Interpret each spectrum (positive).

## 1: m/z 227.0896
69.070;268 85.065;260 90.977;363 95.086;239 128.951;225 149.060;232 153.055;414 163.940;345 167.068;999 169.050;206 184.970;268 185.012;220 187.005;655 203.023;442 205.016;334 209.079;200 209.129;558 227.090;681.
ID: The ion is C11H15O5+. A better scan would help confirm this. Elutes at 54 s.

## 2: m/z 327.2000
65.093;18 69.070;22 73.029;97 [C3H5O2+] 87.044;97 [C4H7O2+] 89.060;999 [C4H9O2+] 90.063;24 98.984;47 133.086;517 [C6H13O3+] 140.068;118 150.949;22 177.113;93 [C8H17O4+] 283.175;191 [C12H27O7+] 310.905;23.
ID: Tentatively heptaethylene glycol, OCCOCCOCCOCCOCCOCCOCCO (C14H30O8, [M+H]+). Likely class: Organooxygen compounds. Estimated probability 0.59. Elutes at 56 s.
Structure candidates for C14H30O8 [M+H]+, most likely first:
- heptaethylene glycol, OCCOCCOCCOCCOCCOCCOCCO: 0.59
- none of these: 0.41

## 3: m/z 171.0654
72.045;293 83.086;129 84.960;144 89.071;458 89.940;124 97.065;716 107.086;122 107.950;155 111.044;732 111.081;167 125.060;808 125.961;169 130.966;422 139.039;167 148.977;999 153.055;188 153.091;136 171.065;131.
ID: C8H11O4+; most likely C8H10O4 as [M+H]+. No structure assigned. Elutes at 56 s.

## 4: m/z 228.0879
61.040;204 72.081;505 [C4H10N+] 81.070;132 [C6H9+] 84.045;441 [C4H6NO+] 86.097;468 116.071;556 [C5H10NO2+] 118.086;310 123.081;170 [C8H11O+] 125.060;226 [C7H9O2+] 128.034;148 [C5H6NO3+] 150.091;152 [C9H12NO+] 151.075;837 [C9H11O2+] 152.107;122 167.070;991 [C9H11O3+] 169.086;999 [C9H13O3+] 183.114;567 189.044;120 228.087;273 [precursor].
ID: Ion formula probably C10H14NO5+. The call may need more than this one scan. Estimated probability 0.63. Elutes at 57 s.

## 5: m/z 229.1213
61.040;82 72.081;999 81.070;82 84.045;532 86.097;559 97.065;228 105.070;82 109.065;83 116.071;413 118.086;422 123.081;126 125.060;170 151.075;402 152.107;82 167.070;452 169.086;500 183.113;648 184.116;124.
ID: Precursor loses C6H6 to 151.075. By mass alone: 105.070 C8H9+, 86.097 C5H12N+, 81.070 C6H9+, 72.081 C4H10N+. No confident formula. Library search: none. Elutes at 58 s.

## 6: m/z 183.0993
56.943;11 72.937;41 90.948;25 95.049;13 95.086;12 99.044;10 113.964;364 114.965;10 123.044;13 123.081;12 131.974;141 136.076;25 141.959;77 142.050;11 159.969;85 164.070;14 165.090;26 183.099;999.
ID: The ion is C6H11N6O+. A better scan would help confirm this. Elutes at 58 s.

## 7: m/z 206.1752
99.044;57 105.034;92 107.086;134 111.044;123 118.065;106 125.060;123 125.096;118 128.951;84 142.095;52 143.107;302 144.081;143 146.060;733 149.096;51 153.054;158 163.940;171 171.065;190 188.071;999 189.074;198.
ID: The ion is C10H24NO3+. A better scan would help confirm this. Much of the strong signal is not assigned to this ion. Elutes at 58 s.

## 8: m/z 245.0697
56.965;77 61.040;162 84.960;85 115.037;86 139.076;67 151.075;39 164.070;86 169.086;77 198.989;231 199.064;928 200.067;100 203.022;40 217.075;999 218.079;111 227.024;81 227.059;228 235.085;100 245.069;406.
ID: Reads as metal adduct ion. Estimated probability 0.66. Elutes at 59 s.

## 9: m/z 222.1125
58.066;362 [C3H8N+] 73.029;285 [C3H5O2+] 89.060;176 90.977;222 91.054;113 [C7H7+] 99.044;112 [C5H7O2+] 119.049;381 [C8H7O+] 133.086;73 135.044;104 [C8H7O2+] 149.024;60 [C8H5O3+] 153.055;33 [C8H9O3+] 163.039;130 [C9H7O3+] 178.123;352 [C11H16NO+] 186.090;192 [C12H12NO+] 187.095;68 199.997;64 204.063;62 222.113;999 [precursor].
ID: Ion formula probably C12H16NO3+. Estimated probability 0.61. Elutes at 59 s.

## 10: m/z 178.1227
55.935;14 56.965;23 58.066;192 [C3H8N+] 59.073;15 73.029;41 88.969;13 91.054;100 [C7H7+] 105.034;20 [C7H5O+] 119.049;440 [C8H7O+] 120.053;42 128.951;48 131.002;27 135.945;23 146.961;30 149.012;95 153.956;17 167.023;26 178.123;999 [precursor].
ID: C11H16NO+; most likely C11H16NO as [M]+. No structure assigned. Estimated probability 0.83. Elutes at 59 s.
Structure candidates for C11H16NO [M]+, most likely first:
- trimethyl(phenacyl)azanium, C[N+](C)(C)CC(=O)c1ccccc1: 0.52
- none of these: 0.48

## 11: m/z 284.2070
73.029;84 [C3H5O2+] 81.070;29 87.044;36 89.060;999 [C4H9O2+] 99.044;27 107.086;40 [C8H11+] 133.086;644 [C6H13O3+] 134.089;30 151.097;23 177.112;72 195.123;24 206.803;21 219.240;20 223.095;39 239.149;724 [C10H23O6+] 240.153;102 242.995;119 267.169;25.
ID: Tentatively 3,6,9,12,15-Pentaoxaheptadecan-1-ol, CCOCCOCCOCCOCCOCCO (C12H26O6, [M+NH4]+). Likely class: Organooxygen compounds. Estimated probability 0.54. Elutes at 60 s.
Structure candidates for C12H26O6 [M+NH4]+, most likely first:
- 3,6,9,12,15-Pentaoxaheptadecan-1-ol, CCOCCOCCOCCOCCOCCO: 0.54
- none of these: 0.46

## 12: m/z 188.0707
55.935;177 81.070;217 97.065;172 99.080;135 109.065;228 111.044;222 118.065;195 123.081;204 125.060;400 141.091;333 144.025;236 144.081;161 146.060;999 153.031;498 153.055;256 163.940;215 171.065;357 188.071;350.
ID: Ion formula probably C11H10NO2+. Elutes at 60 s.

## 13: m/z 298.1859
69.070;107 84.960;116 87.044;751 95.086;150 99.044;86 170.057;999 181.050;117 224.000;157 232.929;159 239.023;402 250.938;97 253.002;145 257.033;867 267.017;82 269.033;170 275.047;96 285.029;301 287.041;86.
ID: C12H28NO7+; most likely C12H24O7 as [M+NH4]+. No structure assigned. Elutes at 60 s.

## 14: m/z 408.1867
85.029;15 149.060;14 167.070;999 [C9H11O3+] 168.074;103 181.086;12 193.086;45 [C11H13O3+] 211.096;171 [C11H15O4+] 229.107;94 [C11H17O5+] 230.110;16.
ID: Tentatively COc1cc(CC(O)CO)cc(OC)c1OC1OC(CO)C(O)C(O)C1O or a related isomer (C17H26O10, [M+NH4]+). Estimated probability 0.53. Elutes at 60 s.
Structure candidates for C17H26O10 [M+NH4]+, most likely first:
- COc1cc(CC(O)CO)cc(OC)c1OC1OC(CO)C(O)C(O)C1O: 0.53
- Todatriol glucoside, COc1cc(CC(O)COC2OC(CO)C(O)C(O)C2O)cc(O)c1OC: 0.10
- COc1cc(CC(O)COC2OC(CO)C(O)C(O)C2O)cc(OC)c1O: 0.06
- none of these: 0.31

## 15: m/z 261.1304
57.070;24 [C4H9+] 71.049;11 [C4H7O+] 85.065;11 [C5H9O+] 86.096;10 97.101;13 [C7H13+] 99.044;9 [C5H7O2+] 107.086;30 [C8H11+] 113.060;23 [C6H9O2+] 125.096;78 [C8H13O+] 126.099;11 143.107;134 [C8H15O2+] 144.110;8 187.028;38 205.038;40 217.054;8 237.909;12 243.032;28 261.131;999 [precursor].
ID: Tentatively pentaethylene glycol, OCCOCCOCCOCCOCCO (C10H22O6, [M+Na]+). Another ion of the same compound would help confirm this. Estimated probability 0.68. Elutes at 60 s.

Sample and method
Sample origin: Homo sapiens
Instrument: Q Exactive
Time: day 5
Method: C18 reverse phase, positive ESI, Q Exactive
Extract: ethanol-water (9:1)
Material: feces
Repository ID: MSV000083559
